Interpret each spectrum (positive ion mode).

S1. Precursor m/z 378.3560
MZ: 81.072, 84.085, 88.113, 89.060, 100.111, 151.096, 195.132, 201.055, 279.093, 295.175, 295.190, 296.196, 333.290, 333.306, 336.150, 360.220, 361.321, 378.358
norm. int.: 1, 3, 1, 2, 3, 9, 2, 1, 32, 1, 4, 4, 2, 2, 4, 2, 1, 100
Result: By mass alone: 100.111 C6H14N+, 89.060 C4H9O2+. No formula scored well. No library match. It comes off at 134 s.

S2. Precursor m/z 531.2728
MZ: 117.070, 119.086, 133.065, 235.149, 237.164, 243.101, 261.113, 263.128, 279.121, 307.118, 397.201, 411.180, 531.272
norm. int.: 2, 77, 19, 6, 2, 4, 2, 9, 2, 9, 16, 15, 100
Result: Tentative composition C33H39O6+. This ion alone may not settle the call. Estimated probability 0.63. It comes off at 128 s.
Peak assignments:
119.086 C9H11+
133.065 C9H9O+
235.149 C18H19+
243.101 C15H15O3+
263.128 C15H19O4+
307.118 C16H19O6+
397.201 C24H29O5+ (loss of C9H10O)
411.180 C24H27O6+ (loss of C9H12)
531.272 C33H39O6+ precursor

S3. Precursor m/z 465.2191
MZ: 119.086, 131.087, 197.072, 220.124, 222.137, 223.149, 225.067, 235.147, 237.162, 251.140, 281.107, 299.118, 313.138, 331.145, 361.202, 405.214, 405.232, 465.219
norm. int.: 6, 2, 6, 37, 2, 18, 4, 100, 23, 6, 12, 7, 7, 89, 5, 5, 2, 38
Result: By mass alone: 119.086 C9H11+. Tentative formulas, best first: C27H33N2O3S+ 0.12. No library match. It comes off at 142 s.

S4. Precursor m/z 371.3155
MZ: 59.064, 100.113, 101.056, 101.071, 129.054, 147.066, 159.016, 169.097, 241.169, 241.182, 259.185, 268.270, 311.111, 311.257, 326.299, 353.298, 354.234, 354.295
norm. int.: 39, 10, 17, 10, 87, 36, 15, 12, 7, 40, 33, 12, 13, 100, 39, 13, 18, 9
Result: The ion is C22H43O4+. It comes off at 147 s.

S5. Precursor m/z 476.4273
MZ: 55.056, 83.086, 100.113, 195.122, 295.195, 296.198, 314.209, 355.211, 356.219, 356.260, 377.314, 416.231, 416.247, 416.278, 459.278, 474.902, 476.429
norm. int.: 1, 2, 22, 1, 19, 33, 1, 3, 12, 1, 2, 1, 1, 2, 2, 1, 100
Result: By mass alone: 100.113 C6H14N+, 83.086 C6H11+. No formula scored well. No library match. It comes off at 127 s.

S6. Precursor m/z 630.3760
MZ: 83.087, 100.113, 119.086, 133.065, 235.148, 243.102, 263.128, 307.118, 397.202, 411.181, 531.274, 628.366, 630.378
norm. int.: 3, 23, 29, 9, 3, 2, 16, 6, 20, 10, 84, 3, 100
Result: By mass alone: 119.086 C9H11+, 100.113 C6H14N+. Tentative formulas, best first: C32H57NO9P+ 0.33. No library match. It comes off at 125 s.

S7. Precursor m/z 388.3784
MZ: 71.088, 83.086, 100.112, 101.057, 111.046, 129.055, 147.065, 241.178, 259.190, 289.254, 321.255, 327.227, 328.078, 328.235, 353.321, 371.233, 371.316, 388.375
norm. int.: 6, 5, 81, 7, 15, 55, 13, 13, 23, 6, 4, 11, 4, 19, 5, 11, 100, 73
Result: By mass alone: 129.055 C6H9O3+, 100.112 C6H14N+, 83.086 C6H11+. No formula scored well. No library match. It comes off at 140 s.

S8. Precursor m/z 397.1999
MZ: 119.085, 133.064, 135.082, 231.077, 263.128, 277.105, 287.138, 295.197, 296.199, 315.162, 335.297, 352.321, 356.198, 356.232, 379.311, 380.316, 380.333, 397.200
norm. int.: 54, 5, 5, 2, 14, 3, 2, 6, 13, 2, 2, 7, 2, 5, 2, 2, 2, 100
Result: Likely formula C24H28O5 ([M+H]+, ion C24H29O5+). A better scan would help confirm this. Estimated probability 0.81. It comes off at 127 s.
Peak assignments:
119.085 C9H11+
263.128 C15H19O4+ (loss of C9H10O)
397.200 C24H29O5+ precursor
Chance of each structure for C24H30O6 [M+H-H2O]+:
17% Dimethyldibenzylidene sorbitol, Cc1ccc(C2OC3COC(c4ccc(C)c(C)c4)OC3C(C(O)CO)O2)cc1C
4% Cc1ccc(C)c(C2OC3COC(c4cc(C)ccc4C)OC3C(C(O)CO)O2)c1
79% not listed

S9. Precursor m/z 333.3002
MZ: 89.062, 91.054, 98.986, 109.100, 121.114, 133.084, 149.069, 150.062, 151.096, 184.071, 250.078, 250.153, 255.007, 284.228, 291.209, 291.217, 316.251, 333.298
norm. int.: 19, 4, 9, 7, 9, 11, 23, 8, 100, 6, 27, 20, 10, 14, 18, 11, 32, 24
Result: The ion is C19H41O4+. A better scan would help confirm this. It comes off at 132 s.

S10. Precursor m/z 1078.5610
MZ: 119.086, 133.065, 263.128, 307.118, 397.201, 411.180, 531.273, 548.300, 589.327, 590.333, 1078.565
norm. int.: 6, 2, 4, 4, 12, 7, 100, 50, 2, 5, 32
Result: Tentative composition C66H80NO12+. This ion alone may not settle the call. Some main peaks are unassigned, so the spectrum may be mixed. It comes off at 126 s.

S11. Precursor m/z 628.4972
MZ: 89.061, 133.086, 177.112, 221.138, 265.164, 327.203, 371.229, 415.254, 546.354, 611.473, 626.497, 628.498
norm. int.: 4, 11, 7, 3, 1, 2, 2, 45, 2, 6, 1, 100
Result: Likely formula C32H66O10 ([M+NH4]+, ion C32H70NO10+). Estimated probability 0.84. It comes off at 135 s.
Peak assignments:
133.086 C6H13O3+
177.112 C8H17O4+
221.138 C10H21O5+
327.203 C14H31O8+
371.229 C16H35O9+
415.254 C18H39O10+
611.473 C32H67O10+ (loss of NH3)
628.498 C32H70NO10+ precursor
Chance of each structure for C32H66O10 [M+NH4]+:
44% CCCCCCCCCCCCCCOCCOCCOCCOCCOCCOCCOCCOCCOCCO
3% CCCCCCCCCCCCC(C)OCCOCCOCCOCCOCCOCCOCCOCCOCCO (in silico)
53% not listed

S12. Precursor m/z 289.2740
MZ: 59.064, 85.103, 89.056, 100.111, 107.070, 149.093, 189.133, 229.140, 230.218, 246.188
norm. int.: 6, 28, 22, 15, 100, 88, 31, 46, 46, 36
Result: Tentative composition C17H37O3+. A better scan would help confirm this. It comes off at 139 s.

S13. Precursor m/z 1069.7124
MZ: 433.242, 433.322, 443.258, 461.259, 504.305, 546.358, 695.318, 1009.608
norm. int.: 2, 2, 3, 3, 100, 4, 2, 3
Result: A weak lead: LPC 18:0, C26H54NO7P, [2M+Na]+. This ion alone may not settle the call. Estimated probability 0.66. It comes off at 146 s.

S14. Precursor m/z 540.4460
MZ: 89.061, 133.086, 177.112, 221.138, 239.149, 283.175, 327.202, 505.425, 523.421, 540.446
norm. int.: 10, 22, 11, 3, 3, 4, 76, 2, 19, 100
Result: Likely formula C28H58O8 ([M+NH4]+, ion C28H62NO8+). Estimated probability 0.87. It comes off at 142 s.
Peak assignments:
283.175 C12H27O7+
327.202 C14H31O8+
523.421 C28H59O8+ (loss of NH3)
540.446 C28H62NO8+ precursor
Chance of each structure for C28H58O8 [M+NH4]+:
26% CCCCCCCCCCCCCCOCCOCCOCCOCCOCCOCCOCCO
6% CCCCCCCCCCCCC(C)OCCOCCOCCOCCOCCOCCOCCO (in silico)
68% not listed

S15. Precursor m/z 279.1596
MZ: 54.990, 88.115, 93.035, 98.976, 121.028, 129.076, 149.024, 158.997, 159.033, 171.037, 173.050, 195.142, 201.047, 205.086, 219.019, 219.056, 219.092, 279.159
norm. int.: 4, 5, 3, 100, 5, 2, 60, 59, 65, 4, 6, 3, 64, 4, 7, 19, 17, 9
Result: Tentative composition C16H23O4+. May be an in-source fragment. Some main peaks are unassigned, so the spectrum may be mixed. It comes off at 136 s.

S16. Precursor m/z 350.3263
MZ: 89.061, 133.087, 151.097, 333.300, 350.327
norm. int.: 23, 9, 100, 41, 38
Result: Tentatively 2-[2-(2-tridecoxyethoxy)ethoxy]ethanol, CCCCCCCCCCCCCOCCOCCOCCO or a related isomer (C19H40O4, [M+NH4]+). Class: Organooxygen compounds. Estimated probability 0.51. It comes off at 132 s.
Peak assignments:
151.097 C6H15O4+ (loss of C13H29N)
333.300 C19H41O4+ (loss of NH3)
350.327 C19H44NO4+ precursor
Chance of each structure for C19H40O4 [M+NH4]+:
51% 2-[2-(2-tridecoxyethoxy)ethoxy]ethanol, CCCCCCCCCCCCCOCCOCCOCCO
49% not listed

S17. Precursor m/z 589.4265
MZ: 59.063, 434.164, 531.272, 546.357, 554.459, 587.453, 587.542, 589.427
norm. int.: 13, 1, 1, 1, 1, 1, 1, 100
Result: The ion is C30H62NaO9+. This ion alone may not settle the call. It comes off at 137 s.

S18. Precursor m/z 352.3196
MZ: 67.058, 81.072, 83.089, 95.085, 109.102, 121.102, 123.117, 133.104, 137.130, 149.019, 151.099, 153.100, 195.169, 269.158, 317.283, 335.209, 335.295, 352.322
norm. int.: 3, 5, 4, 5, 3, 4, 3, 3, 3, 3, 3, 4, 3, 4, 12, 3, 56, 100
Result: Tentative composition C22H42NO2+. A better scan would help confirm this. Estimated probability 0.69. It comes off at 126 s.
Peak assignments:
95.085 C7H11+
121.102 C9H13+
123.117 C9H15+
317.283 C22H37O+ (loss of H2O + NH3)
335.295 C22H39O2+ (loss of NH3)
352.322 C22H42NO2+ precursor

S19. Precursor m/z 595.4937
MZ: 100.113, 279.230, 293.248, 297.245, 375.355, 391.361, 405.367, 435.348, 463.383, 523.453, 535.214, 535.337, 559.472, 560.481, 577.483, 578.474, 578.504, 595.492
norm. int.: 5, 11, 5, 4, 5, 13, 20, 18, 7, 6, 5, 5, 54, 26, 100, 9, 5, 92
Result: Likely formula C36H66O6 ([M+H]+, ion C36H67O6+). Estimated probability 0.84. It comes off at 138 s.
Peak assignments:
293.248 C19H33O2+
435.348 C27H47O4+ (loss of C9H20O2)
523.453 C36H59O2+ (loss of H8O4)
559.472 C36H63O4+ (loss of 2 H2O)
560.481 C36H64O4+•
577.483 C36H65O5+ (loss of H2O)
595.492 C36H67O6+ precursor

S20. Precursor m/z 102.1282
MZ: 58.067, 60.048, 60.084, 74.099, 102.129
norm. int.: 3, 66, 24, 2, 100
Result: Tentative composition C6H16N+. It comes off at 139 s.

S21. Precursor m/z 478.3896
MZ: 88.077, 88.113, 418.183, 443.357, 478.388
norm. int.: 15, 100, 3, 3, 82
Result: The ion is C29H52NO4+. A better scan would help confirm this. It comes off at 140 s.

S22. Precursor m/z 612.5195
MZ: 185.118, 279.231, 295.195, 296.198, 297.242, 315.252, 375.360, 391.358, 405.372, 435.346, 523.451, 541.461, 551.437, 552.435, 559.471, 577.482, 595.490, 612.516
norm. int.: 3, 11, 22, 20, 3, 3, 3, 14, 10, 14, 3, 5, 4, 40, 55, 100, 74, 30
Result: Likely formula C36H66O6 ([M+NH4]+, ion C36H70NO6+). Estimated probability 0.84. It comes off at 130 s.
Peak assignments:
279.231 C18H31O2+
296.198 C17H28O4+•
391.358 C26H47O2+
405.372 C27H49O2+
541.461 C36H61O3+ (loss of H9NO3)
559.471 C36H63O4+ (loss of 2 H2O + NH3)
577.482 C36H65O5+ (loss of H2O + NH3)
595.490 C36H67O6+ (loss of NH3)
612.516 C36H70NO6+ precursor

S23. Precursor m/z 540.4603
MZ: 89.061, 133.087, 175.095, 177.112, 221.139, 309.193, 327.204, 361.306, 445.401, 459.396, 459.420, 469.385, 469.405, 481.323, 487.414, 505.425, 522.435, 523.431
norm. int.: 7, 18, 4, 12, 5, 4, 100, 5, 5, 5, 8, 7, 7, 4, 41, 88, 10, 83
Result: Tentative composition C32H62NO5+. A better scan would help confirm this. It comes off at 133 s.

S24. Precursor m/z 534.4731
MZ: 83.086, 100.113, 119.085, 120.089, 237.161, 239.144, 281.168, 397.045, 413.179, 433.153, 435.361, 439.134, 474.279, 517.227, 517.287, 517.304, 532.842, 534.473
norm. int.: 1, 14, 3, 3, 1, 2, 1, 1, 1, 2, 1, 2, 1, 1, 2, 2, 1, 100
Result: By mass alone: 119.085 C9H11+, 100.113 C6H14N+, 83.086 C6H11+. Tentative formulas, best first: C30H64NO6+ 0.16. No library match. It comes off at 147 s.

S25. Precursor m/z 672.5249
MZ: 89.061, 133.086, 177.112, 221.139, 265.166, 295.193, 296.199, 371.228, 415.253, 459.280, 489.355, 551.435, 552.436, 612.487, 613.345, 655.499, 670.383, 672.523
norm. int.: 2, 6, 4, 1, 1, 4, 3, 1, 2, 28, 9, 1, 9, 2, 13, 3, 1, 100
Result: Likely formula C34H70O11 ([M+NH4]+, ion C34H74NO11+). Class: Organooxygen compounds. Estimated probability 0.86. It comes off at 130 s.
Peak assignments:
133.086 C6H13O3+
177.112 C8H17O4+
221.139 C10H21O5+
295.193 C20H25NO+•
415.253 C18H39O10+
459.280 C20H43O11+
655.499 C34H71O11+ (loss of NH3)
672.523 C34H74NO11+ precursor
Chance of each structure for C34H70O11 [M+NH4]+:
35% CCCCCCCCCCCCCCOCCOCCOCCOCCOCCOCCOCCOCCOCCOCCO
5% CCCCCCCCCCCCC(C)OCCOCCOCCOCCOCCOCCOCCOCCOCCOCCO (in silico)
60% not listed

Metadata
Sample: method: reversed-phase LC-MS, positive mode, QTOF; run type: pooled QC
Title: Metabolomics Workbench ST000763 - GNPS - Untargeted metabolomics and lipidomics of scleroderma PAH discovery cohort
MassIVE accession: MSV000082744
